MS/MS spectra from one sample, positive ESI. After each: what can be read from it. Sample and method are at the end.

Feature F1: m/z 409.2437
peak 81.0709 / 79, peak 89.0602 / 79 = C4H9O2+, peak 106.0060 / 85, peak 116.0707 / 85, peak 121.0330 / 146, peak 133.0712 / 73, peak 146.1014 / 164, peak 170.9800 / 88, peak 197.1016 / 82 = C7H17O6+, peak 215.1284 / 999 = C11H19O4+, peak 216.0947 / 94, peak 216.1325 / 240, peak 231.1010 / 85, peak 259.1534 / 115 = C13H23O5+, peak 265.0836 / 94, peak 267.9436 / 76, peak 303.1887 / 103, peak 309.0822 / 70, peak 321.2071 / 70, peak 325.0742 / 70, peak 325.2436 / 97, peak 337.0039 / 73, peak 339.2092 / 73, peak 346.9789 / 91, peak 375.2598 / 79, peak 381.1403 / 82, peak 391.1758 / 73, peak 391.2310 / 210 = C19H35O8+ (loss of H2O)
Interpretation: Tentative composition C19H37O9+. This scan alone may not settle the call. Retention 3.9 min.
Structure candidates for C19H36O9 [M+H]+, most likely first: O=C(O)CCCCCCCC(=O)OCCOCCOCCOCCOCCO (in silico) (0.11); not listed (0.89)

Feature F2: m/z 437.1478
peak 88.0776 / 71, peak 89.0623 / 145, peak 137.0463 / 82 = C5H5N4O+, peak 144.0815 / 84 = C10H10N+, peak 177.0520 / 67 = C6H5N6O+, peak 178.0663 / 67, peak 180.0820 / 267, peak 181.0843 / 86, peak 190.0640 / 139 = C14H8N+, peak 192.0786 / 96 = C8H15ClNO2+, peak 205.0766 / 90, peak 207.0914 / 999 = C14H11N2+, peak 208.0751 / 151 = C14H10NO+, peak 215.1223 / 90, peak 235.0977 / 112, peak 239.0794 / 67 = C9H12ClN6+, peak 253.1281 / 104, peak 282.1145 / 90, peak 355.1559 / 114 = C22H19N4O+ (loss of H3ClN2O), peak 363.1164 / 69, peak 377.1345 / 267, peak 391.1359 / 108, peak 393.1361 / 124 = C21H20ClN5O+•, peak 418.0786 / 71, peak 418.1758 / 67, peak 419.1394 / 318 = C22H20ClN6O+ (loss of H2O), peak 421.1298 / 73, peak 437.1474 / 181 = precursor
Interpretation: [M+H]+ of C22H21ClN6O2; best candidate, uncertain: Losartan carboxylic acid, CCCCc1nc(Cl)c(C(=O)O)n1Cc1ccc(-c2ccccc2-c2nn[nH]n2)cc1. Class: Azoles. Retention 3.9 min.
Structure candidates for C22H21ClN6O2 [M+H]+, most likely first: Losartan carboxylic acid, CCCCc1nc(Cl)c(C(=O)O)n1Cc1ccc(-c2ccccc2-c2nn[nH]n2)cc1 (0.58); CCCC(O)c1nc(Cl)c(C=O)n1Cc1ccc(-c2ccccc2-c2nn[nH]n2)cc1 (0.06); not listed (0.36)

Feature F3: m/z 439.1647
peak 165.0693 / 32, peak 169.0532 / 64 = C8H10ClN2+, peak 178.0726 / 50 = C7H8N5O+, peak 179.0726 / 57, peak 180.0810 / 220 = C13H10N+, peak 190.0661 / 121, peak 191.0715 / 31, peak 192.0779 / 136 = C8H15ClNO2+, peak 205.0762 / 124, peak 206.0837 / 151 = C14H10N2+•, peak 207.0921 / 999, peak 208.0950 / 126, peak 223.0868 / 82, peak 235.0980 / 247, peak 236.1009 / 33, peak 258.1043 / 37, peak 339.1594 / 64, peak 360.1283 / 48, peak 375.1379 / 176, peak 377.1350 / 46, peak 393.1474 / 55, peak 403.1434 / 349 = C22H20ClN6+ (loss of 2 H2O), peak 404.1479 / 82, peak 405.1408 / 96, peak 421.1544 / 307 = C22H22ClN6O+ (loss of H2O), peak 422.1560 / 67, peak 423.1517 / 66, peak 439.1638 / 65 = precursor
Interpretation: Ion C22H24ClN6O2+, likely [M+H]+ of C22H23ClN6O2; structure open. Class: Azoles. Retention 4.0 min.
Structure candidates for C22H23ClN6O2 [M+H]+, most likely first: CC(O)CCc1nc(Cl)c(CO)n1Cc1ccc(-c2ccccc2-c2nn[nH]n2)cc1 (0.19); CCCC(O)c1nc(Cl)c(CO)n1Cc1ccc(-c2ccccc2-c2nn[nH]n2)cc1 (0.15); not listed (0.66)

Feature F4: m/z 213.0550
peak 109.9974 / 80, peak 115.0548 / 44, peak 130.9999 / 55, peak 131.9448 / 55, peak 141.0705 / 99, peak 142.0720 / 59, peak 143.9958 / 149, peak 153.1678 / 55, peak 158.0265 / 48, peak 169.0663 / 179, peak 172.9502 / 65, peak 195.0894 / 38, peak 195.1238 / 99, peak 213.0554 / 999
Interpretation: Tentative composition C13H9O3+. Retention 4.3 min.

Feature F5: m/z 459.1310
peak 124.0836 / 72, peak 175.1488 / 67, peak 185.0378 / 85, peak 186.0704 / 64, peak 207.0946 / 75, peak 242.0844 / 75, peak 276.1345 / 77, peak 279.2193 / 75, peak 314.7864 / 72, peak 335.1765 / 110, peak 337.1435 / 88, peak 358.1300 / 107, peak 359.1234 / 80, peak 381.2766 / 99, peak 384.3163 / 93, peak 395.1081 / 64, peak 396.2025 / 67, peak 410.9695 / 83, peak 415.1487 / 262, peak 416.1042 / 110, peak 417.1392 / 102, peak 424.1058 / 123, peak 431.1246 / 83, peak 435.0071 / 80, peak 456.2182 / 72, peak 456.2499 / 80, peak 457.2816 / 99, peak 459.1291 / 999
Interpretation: Tentative composition C22H21ClN6NaO2+. This scan alone may not settle the call. Retention 4.8 min.

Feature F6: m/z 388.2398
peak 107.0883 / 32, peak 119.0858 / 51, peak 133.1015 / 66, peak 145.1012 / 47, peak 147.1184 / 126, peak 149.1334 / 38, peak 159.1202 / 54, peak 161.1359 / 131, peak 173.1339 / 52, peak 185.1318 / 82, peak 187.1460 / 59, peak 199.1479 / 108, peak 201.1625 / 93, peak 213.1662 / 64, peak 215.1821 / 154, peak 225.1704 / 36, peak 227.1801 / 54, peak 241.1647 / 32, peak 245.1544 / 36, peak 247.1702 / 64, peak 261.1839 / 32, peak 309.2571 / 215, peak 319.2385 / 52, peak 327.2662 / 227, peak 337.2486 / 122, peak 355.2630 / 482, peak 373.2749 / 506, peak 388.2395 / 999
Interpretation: Small ions: 145.1012 C11H13+, 133.1015 C10H13+, 119.0858 C9H11+. No confident formula. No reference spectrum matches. Retention 5.0 min.

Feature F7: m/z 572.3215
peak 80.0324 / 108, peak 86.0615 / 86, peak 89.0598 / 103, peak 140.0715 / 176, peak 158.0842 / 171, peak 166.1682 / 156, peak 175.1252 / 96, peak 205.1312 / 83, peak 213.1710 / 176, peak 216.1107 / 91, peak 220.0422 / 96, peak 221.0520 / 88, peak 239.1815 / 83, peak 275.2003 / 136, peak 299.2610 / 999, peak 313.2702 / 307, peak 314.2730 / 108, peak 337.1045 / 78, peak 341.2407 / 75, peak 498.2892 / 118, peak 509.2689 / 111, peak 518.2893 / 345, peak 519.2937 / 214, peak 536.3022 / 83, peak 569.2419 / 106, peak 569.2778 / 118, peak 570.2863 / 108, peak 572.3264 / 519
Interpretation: Neutral losses: 3 H2O to 518.2893. Small ions: 89.0598 C4H9O2+. No confident formula. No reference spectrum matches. Retention 5.5 min.

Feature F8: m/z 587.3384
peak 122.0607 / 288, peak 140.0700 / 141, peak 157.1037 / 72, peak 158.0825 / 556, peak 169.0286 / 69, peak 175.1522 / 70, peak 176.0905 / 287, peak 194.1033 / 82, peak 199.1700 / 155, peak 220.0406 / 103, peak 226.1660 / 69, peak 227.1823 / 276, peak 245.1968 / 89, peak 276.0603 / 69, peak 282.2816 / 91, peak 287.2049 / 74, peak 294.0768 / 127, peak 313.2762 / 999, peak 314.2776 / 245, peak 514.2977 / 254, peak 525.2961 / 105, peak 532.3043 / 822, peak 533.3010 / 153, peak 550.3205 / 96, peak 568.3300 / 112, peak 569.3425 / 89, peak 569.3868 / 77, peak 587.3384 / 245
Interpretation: Small ions: 122.0607 C7H8NO+. No confident formula. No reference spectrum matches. Retention 5.8 min.

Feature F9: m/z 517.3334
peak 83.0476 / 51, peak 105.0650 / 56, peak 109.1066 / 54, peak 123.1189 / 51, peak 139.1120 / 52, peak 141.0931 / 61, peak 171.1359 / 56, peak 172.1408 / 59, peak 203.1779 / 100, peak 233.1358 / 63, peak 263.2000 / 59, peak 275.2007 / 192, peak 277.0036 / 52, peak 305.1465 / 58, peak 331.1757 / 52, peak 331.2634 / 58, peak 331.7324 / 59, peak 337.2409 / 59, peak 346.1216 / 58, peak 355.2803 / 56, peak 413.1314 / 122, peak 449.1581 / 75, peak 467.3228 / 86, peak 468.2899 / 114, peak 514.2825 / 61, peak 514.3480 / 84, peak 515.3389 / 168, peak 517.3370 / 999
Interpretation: Neutral losses: C6H10O5 to 355.2803. Small ions: 139.1120 C9H15O+, 105.0650 C3H9N2O2+. No confident formula. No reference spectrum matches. Retention 6.1 min.

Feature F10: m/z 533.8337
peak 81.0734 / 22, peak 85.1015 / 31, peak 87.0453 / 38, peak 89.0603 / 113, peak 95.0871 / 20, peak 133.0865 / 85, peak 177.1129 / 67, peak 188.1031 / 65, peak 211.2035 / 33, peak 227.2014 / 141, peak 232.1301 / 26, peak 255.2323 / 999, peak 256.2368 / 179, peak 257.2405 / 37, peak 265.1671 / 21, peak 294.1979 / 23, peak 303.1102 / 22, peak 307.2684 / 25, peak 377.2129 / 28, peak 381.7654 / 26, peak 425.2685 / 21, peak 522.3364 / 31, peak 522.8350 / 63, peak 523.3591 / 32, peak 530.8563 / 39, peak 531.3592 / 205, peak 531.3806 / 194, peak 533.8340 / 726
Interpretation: Small ions: 133.0865 C6H13O3+, 89.0603 C4H9O2+. No confident formula. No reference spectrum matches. Retention 6.8 min.

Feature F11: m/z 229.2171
peak 83.0488 / 50 = C5H7O+, peak 83.0835 / 41, peak 85.1012 / 137 = C6H13+, peak 89.0599 / 204, peak 95.0857 / 222 = C7H11+, peak 96.0898 / 62, peak 97.0653 / 80 = C6H9O+, peak 101.0583 / 44, peak 103.0765 / 126, peak 109.1061 / 41, peak 117.0899 / 132 = C6H13O2+, peak 118.0929 / 46, peak 125.0960 / 28 = C8H13O+, peak 145.1293 / 73, peak 176.9889 / 71, peak 209.1947 / 59, peak 217.0407 / 44, peak 229.2156 / 999 = precursor
Interpretation: Ion C14H29O2+, likely [M+H]+ of C14H28O2; structure open. This scan alone may not settle the call. Retention 7.0 min.

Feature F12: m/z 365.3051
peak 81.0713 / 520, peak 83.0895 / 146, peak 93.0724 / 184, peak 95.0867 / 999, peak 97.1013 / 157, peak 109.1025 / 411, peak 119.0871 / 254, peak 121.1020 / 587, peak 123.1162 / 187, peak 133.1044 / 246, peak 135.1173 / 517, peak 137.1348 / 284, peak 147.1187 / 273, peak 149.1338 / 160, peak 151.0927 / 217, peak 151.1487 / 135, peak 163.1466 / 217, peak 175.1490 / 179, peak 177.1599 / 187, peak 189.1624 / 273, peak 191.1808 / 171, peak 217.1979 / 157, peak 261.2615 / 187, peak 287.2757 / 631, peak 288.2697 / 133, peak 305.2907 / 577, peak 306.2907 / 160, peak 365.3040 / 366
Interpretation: Composition C23H41O3+; not identified further. This scan alone may not settle the call. Retention 7.3 min.

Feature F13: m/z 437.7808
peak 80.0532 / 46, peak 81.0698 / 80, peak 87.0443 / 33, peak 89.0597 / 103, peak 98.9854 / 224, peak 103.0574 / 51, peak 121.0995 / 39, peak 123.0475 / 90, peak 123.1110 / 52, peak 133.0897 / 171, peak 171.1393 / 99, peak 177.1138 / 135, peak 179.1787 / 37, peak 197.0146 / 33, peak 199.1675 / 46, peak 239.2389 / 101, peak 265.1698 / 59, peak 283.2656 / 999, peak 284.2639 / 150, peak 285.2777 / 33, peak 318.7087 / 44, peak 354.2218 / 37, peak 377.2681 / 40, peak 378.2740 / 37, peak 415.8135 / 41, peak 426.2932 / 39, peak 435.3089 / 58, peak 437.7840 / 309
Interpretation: Small ions: 89.0597 C4H9O2+, 81.0698 C6H9+. No confident formula. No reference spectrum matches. Retention 7.4 min.

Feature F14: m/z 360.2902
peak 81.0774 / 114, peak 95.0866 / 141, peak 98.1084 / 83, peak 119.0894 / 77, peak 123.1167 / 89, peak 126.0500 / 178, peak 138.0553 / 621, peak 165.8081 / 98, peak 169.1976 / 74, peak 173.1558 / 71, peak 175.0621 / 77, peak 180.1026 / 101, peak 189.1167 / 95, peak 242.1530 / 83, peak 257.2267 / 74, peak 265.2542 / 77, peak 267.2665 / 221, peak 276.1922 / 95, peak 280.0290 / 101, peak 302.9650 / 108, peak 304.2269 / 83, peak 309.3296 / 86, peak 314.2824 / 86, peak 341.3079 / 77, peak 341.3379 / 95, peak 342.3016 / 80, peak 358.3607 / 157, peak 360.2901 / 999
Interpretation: Composition C23H38NO2+; not identified further. Retention 7.7 min.

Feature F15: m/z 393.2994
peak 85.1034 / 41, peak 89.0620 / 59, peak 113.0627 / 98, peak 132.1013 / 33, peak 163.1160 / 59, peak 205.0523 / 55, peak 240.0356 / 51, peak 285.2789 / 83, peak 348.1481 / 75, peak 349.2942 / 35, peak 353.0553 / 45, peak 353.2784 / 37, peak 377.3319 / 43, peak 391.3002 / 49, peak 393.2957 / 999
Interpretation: Tentative composition C22H42NaO4+. Another ion of the same compound would help confirm this. Retention 7.8 min.

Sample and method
Organism: Homo sapiens
Mass spectrometer: maXis impact HD
Extract: 90% ethanol-water
Method: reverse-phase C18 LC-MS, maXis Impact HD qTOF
Material: stool (fecal swab)
Project: American Gut Phase 1 - Metabolomics
